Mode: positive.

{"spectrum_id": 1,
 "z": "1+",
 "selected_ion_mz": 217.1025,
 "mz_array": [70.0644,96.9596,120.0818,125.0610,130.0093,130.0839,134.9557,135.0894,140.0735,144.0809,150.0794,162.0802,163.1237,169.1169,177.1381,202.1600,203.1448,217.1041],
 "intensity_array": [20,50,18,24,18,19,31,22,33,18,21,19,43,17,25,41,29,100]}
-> Unknown. Eluted at 11.9 min.

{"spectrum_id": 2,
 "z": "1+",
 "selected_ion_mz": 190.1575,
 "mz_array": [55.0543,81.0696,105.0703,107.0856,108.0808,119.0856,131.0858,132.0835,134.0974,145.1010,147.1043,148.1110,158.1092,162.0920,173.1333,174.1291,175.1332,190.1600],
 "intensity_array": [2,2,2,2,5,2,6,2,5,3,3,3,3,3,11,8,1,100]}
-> Likely formula C13H19N ([M+H]+, ion C13H20N+). Eluted at 12.1 min.
Peak formulas, by exact mass: 190.1600 = C13H20N+ (precursor) | 173.1333 = C13H17+ loss of NH3 | 158.1092 = C12H14+• | 147.1043 = C10H13N+• | 145.1010 = C11H13+ loss of C2H7N | 134.0974 = C9H12N+ loss of C4H8 | 131.0858 = C10H11+ loss of C3H9N | 119.0856 = C9H11+ loss of C4H9N | 108.0808 = C7H10N+ loss of C6H10 | 107.0856 = C8H11+ loss of C5H9N | 105.0703 = C8H9+ loss of C5H11N | 81.0696 = C6H9+ | 55.0543 = C4H7+

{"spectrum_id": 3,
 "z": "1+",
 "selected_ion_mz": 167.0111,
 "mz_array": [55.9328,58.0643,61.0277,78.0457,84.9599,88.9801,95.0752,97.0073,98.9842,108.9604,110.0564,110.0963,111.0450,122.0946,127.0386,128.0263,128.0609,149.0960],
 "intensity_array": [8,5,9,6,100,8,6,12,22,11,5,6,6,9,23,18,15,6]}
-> Reads as inorganic or metal-containing ion. This scan alone may not settle the call. Eluted at 12.2 min.

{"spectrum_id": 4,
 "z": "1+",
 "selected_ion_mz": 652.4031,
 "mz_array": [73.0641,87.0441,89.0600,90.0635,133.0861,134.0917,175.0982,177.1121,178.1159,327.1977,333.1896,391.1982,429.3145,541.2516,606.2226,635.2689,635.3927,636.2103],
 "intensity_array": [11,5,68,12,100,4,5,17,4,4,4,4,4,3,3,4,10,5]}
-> Likely HO-PEG14-OH, OCCOCCOCCOCCOCCOCCOCCOCCOCCOCCOCCOCCOCCOCCO (C28H58O15, [M+NH4]+). Eluted at 12.2 min.
Peak formulas, by exact mass: 177.1121 = C8H17O4+ (*CCOCCOCCOCCO) | 133.0861 = C6H13O3+ (*CCOCCOCCO) | 89.0600 = C4H9O2+ (*CCOCCO) | 87.0441 = C4H7O2+ | 73.0641 = C4H9O+
Candidates for C28H58O15 [M+NH4]+, with the chance of each: 0.80 HO-PEG14-OH, OCCOCCOCCOCCOCCOCCOCCOCCOCCOCCOCCOCCOCCOCCO | 0.20 something else

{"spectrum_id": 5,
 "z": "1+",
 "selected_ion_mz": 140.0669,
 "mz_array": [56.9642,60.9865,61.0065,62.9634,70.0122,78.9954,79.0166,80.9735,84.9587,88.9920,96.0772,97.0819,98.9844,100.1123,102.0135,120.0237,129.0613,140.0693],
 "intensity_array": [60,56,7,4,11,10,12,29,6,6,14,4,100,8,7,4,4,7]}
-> Best ion formula, uncertain: C5H11NNaO2+. The call may need more than this one scan. Some main peaks are unassigned, so the spectrum may be mixed. Eluted at 12.2 min.

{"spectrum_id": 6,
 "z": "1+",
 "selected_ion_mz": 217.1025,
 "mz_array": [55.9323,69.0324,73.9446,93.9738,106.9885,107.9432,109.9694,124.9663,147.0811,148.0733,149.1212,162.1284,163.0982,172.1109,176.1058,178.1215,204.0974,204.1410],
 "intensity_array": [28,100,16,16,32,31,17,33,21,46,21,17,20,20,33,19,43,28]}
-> No annotation. Eluted at 12.3 min.

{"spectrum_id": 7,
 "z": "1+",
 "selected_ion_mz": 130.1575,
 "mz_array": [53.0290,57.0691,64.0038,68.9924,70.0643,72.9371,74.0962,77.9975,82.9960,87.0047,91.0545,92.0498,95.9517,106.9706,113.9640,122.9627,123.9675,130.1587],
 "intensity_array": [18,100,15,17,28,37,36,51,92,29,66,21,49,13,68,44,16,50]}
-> Best ion formula, uncertain: C8H20N+. Some main peaks are unassigned, so the spectrum may be mixed. Eluted at 12.4 min.

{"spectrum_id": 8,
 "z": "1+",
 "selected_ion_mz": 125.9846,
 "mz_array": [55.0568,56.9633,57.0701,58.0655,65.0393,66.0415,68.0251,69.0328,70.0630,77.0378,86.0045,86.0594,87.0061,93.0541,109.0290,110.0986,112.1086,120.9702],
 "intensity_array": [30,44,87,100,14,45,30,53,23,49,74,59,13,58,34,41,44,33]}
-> Not annotated. Eluted at 12.4 min.

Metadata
Organism: Streptomyces sp.
Strain: CBMAI 2043
Medium: GYM
Material: mycelium
Dataset: Endophytic Streptomyces sp. CBMAI 2043
